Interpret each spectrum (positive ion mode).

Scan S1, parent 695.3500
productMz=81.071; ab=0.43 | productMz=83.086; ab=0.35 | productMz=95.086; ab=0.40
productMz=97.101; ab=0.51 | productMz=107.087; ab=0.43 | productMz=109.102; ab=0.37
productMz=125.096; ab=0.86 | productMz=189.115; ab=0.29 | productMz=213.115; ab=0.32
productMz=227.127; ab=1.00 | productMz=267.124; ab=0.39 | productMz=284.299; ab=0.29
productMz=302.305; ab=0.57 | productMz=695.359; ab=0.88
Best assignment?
Small ions: 97.101 C7H13+, 95.086 C7H11+, 83.086 C6H11+, 81.071 C6H9+. No formula scored well. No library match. Eluted at 4.9 min.

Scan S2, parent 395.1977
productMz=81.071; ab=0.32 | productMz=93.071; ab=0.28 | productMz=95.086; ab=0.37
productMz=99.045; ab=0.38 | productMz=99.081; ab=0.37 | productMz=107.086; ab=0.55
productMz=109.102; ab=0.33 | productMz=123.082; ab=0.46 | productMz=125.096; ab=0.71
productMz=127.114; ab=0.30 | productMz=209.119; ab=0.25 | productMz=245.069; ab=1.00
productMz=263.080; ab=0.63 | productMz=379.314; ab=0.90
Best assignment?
Small ions: 107.086 C8H11+, 99.081 C6H11O+, 99.045 C5H7O2+, 95.086 C7H11+, 93.071 C7H9+, 81.071 C6H9+. No formula scored well. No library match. Eluted at 4.5 min.

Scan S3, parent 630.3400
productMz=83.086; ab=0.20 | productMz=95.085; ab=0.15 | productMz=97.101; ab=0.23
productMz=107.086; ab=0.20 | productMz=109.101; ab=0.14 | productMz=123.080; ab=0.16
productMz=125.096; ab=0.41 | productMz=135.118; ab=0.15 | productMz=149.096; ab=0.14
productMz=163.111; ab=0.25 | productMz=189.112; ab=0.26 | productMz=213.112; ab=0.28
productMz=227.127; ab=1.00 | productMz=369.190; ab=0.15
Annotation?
Small ions: 109.101 C8H13+, 107.086 C8H11+, 97.101 C7H13+, 95.085 C7H11+, 83.086 C6H11+. No formula scored well. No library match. Eluted at 4.8 min.

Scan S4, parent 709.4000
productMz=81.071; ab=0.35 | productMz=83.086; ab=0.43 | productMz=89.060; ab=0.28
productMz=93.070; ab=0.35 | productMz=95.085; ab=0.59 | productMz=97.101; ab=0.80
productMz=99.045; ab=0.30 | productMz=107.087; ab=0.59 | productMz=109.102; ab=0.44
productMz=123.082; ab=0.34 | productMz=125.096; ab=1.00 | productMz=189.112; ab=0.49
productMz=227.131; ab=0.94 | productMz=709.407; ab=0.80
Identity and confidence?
Small ions: 107.087 C8H11+, 99.045 C5H7O2+, 97.101 C7H13+, 95.085 C7H11+, 93.070 C7H9+, 89.060 C4H9O2+, 83.086 C6H11+, 81.071 C6H9+. Possible markers: 89.060 (polyethylene glycol unit). No formula scored well. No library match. Eluted at 5.1 min.

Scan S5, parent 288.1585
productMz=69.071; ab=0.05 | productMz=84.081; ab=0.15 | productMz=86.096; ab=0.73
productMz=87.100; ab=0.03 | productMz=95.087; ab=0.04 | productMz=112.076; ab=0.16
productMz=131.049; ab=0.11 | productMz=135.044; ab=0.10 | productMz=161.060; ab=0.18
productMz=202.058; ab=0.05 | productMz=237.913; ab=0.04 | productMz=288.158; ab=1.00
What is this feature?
[M+H]+ of C17H21NO3; a weak lead is Piperanine, O=C(C=CCCc1ccc2c(c1)OCO2)N1CCCCC1 or something close to it. Class: Benzodioxoles. Confidence 0.62. Eluted at 4.6 min.
Peak assignments: 288.158 precursor | 161.060 C10H9O2+ | 135.044 C8H7O2+ | 131.049 C9H7O+ | 112.076 C6H10NO+ | 86.096 C5H12N+ | 84.081 C5H10N+ | 69.071 C5H9+

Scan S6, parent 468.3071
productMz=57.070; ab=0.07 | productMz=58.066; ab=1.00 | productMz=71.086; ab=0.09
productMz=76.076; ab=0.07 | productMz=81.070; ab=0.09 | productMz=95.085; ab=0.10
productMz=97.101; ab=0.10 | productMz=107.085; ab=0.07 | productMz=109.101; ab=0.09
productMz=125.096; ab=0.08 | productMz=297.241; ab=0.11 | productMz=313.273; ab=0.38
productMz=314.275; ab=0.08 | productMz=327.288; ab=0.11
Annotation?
Tentative composition C22H47NO7P+. Class: Glycerophospholipids. This scan alone may not settle the call. Confidence 0.89. Eluted at 5.1 min.
Peak assignments: 327.288 C20H39O3+ | 313.273 C19H37O3+ | 297.241 C18H33O3+ | 125.096 C8H13O+ | 109.101 C8H13+ | 107.085 C8H11+ | 97.101 C7H13+ | 95.085 C7H11+ | 81.070 C6H9+ | 76.076 C3H10NO+ | 71.086 C5H11+ | 58.066 C3H8N+ | 57.070 C4H9+

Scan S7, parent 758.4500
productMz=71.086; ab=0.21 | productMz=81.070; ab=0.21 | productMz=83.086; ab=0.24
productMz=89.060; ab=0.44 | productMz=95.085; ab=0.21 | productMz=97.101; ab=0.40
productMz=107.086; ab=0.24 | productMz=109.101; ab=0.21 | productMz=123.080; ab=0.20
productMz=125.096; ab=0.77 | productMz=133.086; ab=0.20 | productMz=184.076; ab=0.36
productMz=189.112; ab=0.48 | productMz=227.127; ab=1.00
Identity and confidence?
Small ions: 133.086 C6H13O3+, 109.101 C8H13+, 107.086 C8H11+, 97.101 C7H13+, 95.085 C7H11+, 89.060 C4H9O2+, 83.086 C6H11+, 81.070 C6H9+, 71.086 C5H11+. Possible markers: 133.086 (polyethylene glycol unit), 89.060 (polyethylene glycol unit). Tentative formulas, best first: C42H64NO11+, score 0.08. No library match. Eluted at 5.2 min.

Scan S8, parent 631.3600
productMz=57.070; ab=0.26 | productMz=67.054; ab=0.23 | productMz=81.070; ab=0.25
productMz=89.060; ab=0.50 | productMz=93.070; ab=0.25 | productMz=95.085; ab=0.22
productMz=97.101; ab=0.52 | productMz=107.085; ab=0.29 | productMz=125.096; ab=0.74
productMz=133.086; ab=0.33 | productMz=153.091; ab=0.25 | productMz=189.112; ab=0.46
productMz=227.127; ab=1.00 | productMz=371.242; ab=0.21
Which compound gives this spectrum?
Small ions: 107.085 C8H11+, 97.101 C7H13+, 95.085 C7H11+, 93.070 C7H9+, 89.060 C4H9O2+, 81.070 C6H9+, 67.054 C5H7+, 57.070 C4H9+. Possible markers: 89.060 (polyethylene glycol unit). No formula scored well. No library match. Eluted at 5.2 min.

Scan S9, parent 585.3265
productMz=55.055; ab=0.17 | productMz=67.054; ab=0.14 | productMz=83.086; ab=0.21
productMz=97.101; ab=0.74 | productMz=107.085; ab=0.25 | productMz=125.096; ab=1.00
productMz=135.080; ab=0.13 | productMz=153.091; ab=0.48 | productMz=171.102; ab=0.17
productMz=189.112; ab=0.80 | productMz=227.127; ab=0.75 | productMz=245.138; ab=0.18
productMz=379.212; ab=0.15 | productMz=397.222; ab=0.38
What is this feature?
Tentative composition C30H49O11+. Eluted at 4.8 min.
Peak assignments: 397.222 C21H33O7+ | 379.212 C21H31O6+ | 245.138 C12H21O5+ | 227.127 C12H19O4+ | 189.112 C9H17O4+ | 171.102 C9H15O3+ | 153.091 C9H13O2+ | 135.080 C9H11O+ | 125.096 C8H13O+ | 107.085 C8H11+ | 97.101 C7H13+ | 83.086 C6H11+ | 67.054 C5H7+ | 55.055 C4H7+

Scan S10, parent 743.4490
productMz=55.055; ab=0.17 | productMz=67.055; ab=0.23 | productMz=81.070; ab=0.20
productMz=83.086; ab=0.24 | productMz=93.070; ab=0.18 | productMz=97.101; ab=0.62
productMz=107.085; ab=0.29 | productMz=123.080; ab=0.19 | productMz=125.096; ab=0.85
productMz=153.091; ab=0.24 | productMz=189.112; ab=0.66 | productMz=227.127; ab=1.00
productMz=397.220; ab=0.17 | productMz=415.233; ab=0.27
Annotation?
Small ions: 107.085 C8H11+, 97.101 C7H13+, 93.070 C7H9+, 83.086 C6H11+, 81.070 C6H9+, 67.055 C5H7+, 55.055 C4H7+. Tentative formulas, best first: C46H63O8+, score 0.18. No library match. Eluted at 5.1 min.

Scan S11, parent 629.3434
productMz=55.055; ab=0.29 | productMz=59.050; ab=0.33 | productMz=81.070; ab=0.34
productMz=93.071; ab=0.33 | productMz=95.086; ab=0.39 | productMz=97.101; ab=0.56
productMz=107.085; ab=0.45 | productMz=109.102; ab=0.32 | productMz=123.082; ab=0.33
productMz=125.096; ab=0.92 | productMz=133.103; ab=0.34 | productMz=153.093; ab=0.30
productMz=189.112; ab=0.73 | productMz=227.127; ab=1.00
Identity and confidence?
Small ions: 109.102 C8H13+, 107.085 C8H11+, 97.101 C7H13+, 95.086 C7H11+, 93.071 C7H9+, 81.070 C6H9+, 59.050 C3H7O+, 55.055 C4H7+. No formula scored well. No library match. Eluted at 4.9 min.

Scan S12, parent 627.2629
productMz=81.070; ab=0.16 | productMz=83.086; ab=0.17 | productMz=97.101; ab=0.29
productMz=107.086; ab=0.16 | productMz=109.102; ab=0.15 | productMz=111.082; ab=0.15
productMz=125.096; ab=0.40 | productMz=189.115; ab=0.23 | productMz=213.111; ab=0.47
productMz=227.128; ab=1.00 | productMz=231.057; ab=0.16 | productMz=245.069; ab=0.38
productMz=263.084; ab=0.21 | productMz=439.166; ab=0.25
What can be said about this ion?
Small ions: 107.086 C8H11+, 97.101 C7H13+, 83.086 C6H11+, 81.070 C6H9+. No formula scored well. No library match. Eluted at 4.7 min.

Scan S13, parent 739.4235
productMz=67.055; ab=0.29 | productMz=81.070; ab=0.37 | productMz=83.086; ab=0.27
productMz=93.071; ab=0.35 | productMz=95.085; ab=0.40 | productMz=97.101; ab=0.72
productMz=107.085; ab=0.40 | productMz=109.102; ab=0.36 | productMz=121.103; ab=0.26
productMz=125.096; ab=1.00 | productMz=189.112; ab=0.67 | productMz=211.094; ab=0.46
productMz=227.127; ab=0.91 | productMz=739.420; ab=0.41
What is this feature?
Tentative composition C37H64NaO13+. This ion alone may not settle the call. Confidence 0.64. Eluted at 5.1 min.
Peak assignments: 739.420 precursor | 227.127 C12H19O4+ | 211.094 C9H16NaO4+ | 189.112 C9H17O4+ | 125.096 C8H13O+ | 107.085 C8H11+ | 97.101 C7H13+ | 95.085 C7H11+ | 93.071 C7H9+ | 83.086 C6H11+ | 81.070 C6H9+ | 67.055 C5H7+

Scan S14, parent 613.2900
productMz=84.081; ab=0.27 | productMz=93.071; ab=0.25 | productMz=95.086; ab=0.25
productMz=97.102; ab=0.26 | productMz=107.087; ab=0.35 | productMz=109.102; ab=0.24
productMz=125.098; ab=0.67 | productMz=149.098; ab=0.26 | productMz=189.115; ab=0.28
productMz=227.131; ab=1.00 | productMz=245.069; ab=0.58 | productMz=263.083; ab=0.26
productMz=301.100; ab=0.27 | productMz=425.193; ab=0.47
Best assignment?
Small ions: 109.102 C8H13+, 97.102 C7H13+, 95.086 C7H11+, 93.071 C7H9+, 84.081 C5H10N+. Possible markers: 84.081 (lysine or pipecolate immonium). No formula scored well. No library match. Eluted at 4.7 min.

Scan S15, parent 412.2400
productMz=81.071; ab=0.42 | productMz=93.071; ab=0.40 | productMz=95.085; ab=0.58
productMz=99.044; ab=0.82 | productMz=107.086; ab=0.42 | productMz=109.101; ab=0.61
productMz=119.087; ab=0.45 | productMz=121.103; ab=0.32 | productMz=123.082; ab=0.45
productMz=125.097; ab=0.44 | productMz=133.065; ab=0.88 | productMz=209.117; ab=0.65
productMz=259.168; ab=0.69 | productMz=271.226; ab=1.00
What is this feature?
Small ions: 109.101 C8H13+, 107.086 C8H11+, 95.085 C7H11+, 93.071 C7H9+, 81.071 C6H9+. No formula scored well. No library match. Eluted at 4.5 min.

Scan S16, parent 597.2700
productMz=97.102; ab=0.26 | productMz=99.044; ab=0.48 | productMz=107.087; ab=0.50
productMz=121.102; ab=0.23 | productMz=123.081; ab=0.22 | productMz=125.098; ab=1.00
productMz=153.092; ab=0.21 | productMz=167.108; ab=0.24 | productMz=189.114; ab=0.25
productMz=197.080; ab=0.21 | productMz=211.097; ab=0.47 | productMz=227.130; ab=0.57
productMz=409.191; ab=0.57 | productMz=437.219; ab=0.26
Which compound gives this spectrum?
Small ions: 121.102 C9H13+, 99.044 C5H7O2+, 97.102 C7H13+. No formula scored well. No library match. Eluted at 4.5 min.

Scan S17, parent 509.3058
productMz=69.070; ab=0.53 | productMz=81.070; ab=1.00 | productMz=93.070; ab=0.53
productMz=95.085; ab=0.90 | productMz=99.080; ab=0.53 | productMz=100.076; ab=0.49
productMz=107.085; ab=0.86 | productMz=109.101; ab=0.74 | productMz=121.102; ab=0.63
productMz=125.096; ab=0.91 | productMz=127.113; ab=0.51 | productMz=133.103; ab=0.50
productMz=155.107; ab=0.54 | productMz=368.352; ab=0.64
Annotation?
Tentative composition C26H46NaO8+. This ion alone may not settle the call. Confidence 0.56. Eluted at 5.1 min.
Peak assignments: 155.107 C9H15O2+ | 125.096 C8H13O+ | 109.101 C8H13+ | 107.085 C8H11+ | 99.080 C6H11O+ | 95.085 C7H11+ | 93.070 C7H9+ | 81.070 C6H9+ | 69.070 C5H9+

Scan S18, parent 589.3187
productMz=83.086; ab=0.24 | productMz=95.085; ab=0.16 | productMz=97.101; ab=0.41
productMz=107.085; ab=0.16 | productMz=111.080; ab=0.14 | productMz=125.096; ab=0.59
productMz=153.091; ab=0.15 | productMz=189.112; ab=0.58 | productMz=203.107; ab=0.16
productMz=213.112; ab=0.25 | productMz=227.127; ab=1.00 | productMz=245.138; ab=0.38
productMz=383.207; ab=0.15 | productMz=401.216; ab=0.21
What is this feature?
Tentative composition C29H49O12+. This ion alone may not settle the call. Confidence 0.79. Eluted at 4.7 min.
Peak assignments: 401.216 C20H33O8+ | 383.207 C20H31O7+ | 245.138 C12H21O5+ | 227.127 C12H19O4+ | 213.112 C11H17O4+ | 203.107 C13H15O2+ | 189.112 C9H17O4+ | 153.091 C9H13O2+ | 125.096 C8H13O+ | 111.080 C7H11O+ | 107.085 C8H11+ | 97.101 C7H13+ | 95.085 C7H11+ | 83.086 C6H11+

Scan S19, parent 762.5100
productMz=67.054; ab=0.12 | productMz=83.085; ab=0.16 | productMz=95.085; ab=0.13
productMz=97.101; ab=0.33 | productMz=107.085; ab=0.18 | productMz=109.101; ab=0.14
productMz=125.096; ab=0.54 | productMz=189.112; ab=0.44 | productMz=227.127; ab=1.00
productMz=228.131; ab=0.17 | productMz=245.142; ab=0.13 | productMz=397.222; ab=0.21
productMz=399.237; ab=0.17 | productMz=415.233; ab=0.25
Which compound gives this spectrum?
Small ions: 109.101 C8H13+, 107.085 C8H11+, 97.101 C7H13+, 95.085 C7H11+, 83.085 C6H11+, 67.054 C5H7+. No formula scored well. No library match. Eluted at 5.0 min.

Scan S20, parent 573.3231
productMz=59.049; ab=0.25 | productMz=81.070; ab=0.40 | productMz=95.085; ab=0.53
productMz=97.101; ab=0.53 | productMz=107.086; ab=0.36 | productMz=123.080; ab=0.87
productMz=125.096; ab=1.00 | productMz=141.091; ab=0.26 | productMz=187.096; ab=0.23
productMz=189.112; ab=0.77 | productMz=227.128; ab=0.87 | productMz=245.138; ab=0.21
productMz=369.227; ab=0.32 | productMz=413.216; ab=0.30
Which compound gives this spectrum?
Small ions: 107.086 C8H11+, 97.101 C7H13+, 95.085 C7H11+, 81.070 C6H9+, 59.049 C3H7O+. Tentative formulas, best first: C29H49O11+, score 0.13. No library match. Eluted at 4.6 min.

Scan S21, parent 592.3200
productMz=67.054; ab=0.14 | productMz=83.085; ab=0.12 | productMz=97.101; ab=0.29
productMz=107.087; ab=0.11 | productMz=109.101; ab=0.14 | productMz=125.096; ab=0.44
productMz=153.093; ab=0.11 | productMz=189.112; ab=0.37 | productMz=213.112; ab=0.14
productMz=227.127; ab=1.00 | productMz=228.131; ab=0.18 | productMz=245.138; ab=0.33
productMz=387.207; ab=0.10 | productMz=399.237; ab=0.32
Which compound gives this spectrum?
Small ions: 109.101 C8H13+, 97.101 C7H13+, 83.085 C6H11+, 67.054 C5H7+. No formula scored well. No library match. Eluted at 4.5 min.

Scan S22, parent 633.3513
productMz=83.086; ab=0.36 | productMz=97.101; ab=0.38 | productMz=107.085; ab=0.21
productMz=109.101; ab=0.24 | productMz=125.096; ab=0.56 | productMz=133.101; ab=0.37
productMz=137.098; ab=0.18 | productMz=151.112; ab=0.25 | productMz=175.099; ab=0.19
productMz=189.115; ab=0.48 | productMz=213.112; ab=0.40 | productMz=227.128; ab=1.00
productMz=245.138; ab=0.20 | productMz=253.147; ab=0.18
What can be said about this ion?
Small ions: 133.101 C10H13+, 109.101 C8H13+, 107.085 C8H11+, 97.101 C7H13+, 83.086 C6H11+. No formula scored well. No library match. Eluted at 4.5 min.

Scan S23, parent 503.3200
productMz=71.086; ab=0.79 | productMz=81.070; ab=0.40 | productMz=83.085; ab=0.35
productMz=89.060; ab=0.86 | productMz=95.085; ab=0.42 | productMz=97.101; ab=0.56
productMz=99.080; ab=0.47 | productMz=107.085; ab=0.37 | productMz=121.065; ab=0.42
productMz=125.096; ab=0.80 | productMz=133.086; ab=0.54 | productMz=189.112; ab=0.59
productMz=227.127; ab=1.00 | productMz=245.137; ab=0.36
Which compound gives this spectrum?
Small ions: 107.085 C8H11+, 97.101 C7H13+, 95.085 C7H11+, 89.060 C4H9O2+, 83.085 C6H11+, 81.070 C6H9+, 71.086 C5H11+. Possible markers: 89.060 (polyethylene glycol unit). Tentative formulas, best first: C26H47O9+, score 0.45. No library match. Eluted at 5.2 min.

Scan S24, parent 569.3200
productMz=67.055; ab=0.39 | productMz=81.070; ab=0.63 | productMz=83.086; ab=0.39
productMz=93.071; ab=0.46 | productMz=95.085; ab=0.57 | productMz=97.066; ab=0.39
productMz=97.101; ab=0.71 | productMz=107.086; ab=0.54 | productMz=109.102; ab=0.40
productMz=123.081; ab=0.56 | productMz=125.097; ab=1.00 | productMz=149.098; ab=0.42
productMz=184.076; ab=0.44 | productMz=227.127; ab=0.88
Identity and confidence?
Small ions: 123.081 C8H11O+, 107.086 C8H11+, 97.101 C7H13+, 97.066 C6H9O+, 95.085 C7H11+, 93.071 C7H9+, 83.086 C6H11+, 81.070 C6H9+, 67.055 C5H7+. No formula scored well. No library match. Eluted at 4.8 min.

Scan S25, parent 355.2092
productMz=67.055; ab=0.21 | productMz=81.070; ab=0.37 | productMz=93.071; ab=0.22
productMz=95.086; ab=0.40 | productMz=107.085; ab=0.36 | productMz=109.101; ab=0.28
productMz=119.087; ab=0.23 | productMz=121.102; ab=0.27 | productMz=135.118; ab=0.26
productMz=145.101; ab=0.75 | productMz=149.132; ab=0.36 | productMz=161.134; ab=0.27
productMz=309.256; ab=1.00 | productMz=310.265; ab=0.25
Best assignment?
Small ions: 149.132 C11H17+, 145.101 C11H13+, 109.101 C8H13+, 107.085 C8H11+, 95.086 C7H11+, 93.071 C7H9+, 81.070 C6H9+, 67.055 C5H7+. No formula scored well. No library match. Eluted at 4.7 min.

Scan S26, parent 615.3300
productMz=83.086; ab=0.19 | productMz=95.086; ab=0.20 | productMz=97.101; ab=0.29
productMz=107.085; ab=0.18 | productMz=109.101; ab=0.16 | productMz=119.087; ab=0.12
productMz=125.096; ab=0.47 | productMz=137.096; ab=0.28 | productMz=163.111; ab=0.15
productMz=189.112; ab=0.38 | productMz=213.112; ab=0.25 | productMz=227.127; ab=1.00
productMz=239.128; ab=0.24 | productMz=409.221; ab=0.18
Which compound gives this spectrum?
Small ions: 109.101 C8H13+, 107.085 C8H11+, 97.101 C7H13+, 95.086 C7H11+, 83.086 C6H11+. Tentative formulas, best first: C38H47O7+, score 0.21. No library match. Eluted at 4.8 min.

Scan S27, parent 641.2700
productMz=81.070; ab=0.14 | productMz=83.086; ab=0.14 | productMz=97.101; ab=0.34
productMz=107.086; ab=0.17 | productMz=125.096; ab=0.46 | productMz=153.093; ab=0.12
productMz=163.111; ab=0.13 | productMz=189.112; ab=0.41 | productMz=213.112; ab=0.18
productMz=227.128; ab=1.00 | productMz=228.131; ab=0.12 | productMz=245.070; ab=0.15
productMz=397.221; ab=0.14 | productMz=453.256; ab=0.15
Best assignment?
Small ions: 107.086 C8H11+, 97.101 C7H13+, 83.086 C6H11+, 81.070 C6H9+. No formula scored well. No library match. Eluted at 4.8 min.

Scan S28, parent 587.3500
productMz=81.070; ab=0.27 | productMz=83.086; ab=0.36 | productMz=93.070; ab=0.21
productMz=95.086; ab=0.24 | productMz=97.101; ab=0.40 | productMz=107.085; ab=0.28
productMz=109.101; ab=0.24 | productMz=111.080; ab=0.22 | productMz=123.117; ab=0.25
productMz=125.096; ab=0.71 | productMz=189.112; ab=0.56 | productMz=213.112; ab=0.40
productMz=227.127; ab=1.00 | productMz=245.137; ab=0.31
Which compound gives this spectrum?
Small ions: 123.117 C9H15+, 109.101 C8H13+, 107.085 C8H11+, 97.101 C7H13+, 95.086 C7H11+, 93.070 C7H9+, 83.086 C6H11+, 81.070 C6H9+. Tentative formulas, best first: C29H51N2O10+, score 0.14; C33H51N2O5S+, score 0.12. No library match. Eluted at 4.9 min.

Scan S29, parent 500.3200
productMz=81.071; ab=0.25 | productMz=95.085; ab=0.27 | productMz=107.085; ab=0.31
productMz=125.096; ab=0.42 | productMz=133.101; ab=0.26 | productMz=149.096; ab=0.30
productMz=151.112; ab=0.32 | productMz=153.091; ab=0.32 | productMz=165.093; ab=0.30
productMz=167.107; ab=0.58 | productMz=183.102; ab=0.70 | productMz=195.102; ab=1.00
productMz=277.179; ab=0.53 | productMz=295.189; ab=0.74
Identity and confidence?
Composition C26H46NO8+; not identified further. This scan alone may not settle the call. Confidence 0.92. Eluted at 4.7 min.
Peak assignments: 295.189 C17H27O4+ | 277.179 C17H25O3+ | 195.102 C11H15O3+ | 183.102 C10H15O3+ | 167.107 C10H15O2+ | 153.091 C9H13O2+ | 151.112 C10H15O+ | 149.096 C10H13O+ | 133.101 C10H13+ | 125.096 C8H13O+ | 107.085 C8H11+ | 95.085 C7H11+ | 81.071 C6H9+

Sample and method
Organism or sample type: Homo sapiens
MS platform: Q Exactive
Preparation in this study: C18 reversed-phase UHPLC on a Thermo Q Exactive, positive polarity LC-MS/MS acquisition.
Method: C18 RP-UHPLC, positive mode, Q Exactive
Material: feces
Title: ONR HumanStudy
Accession: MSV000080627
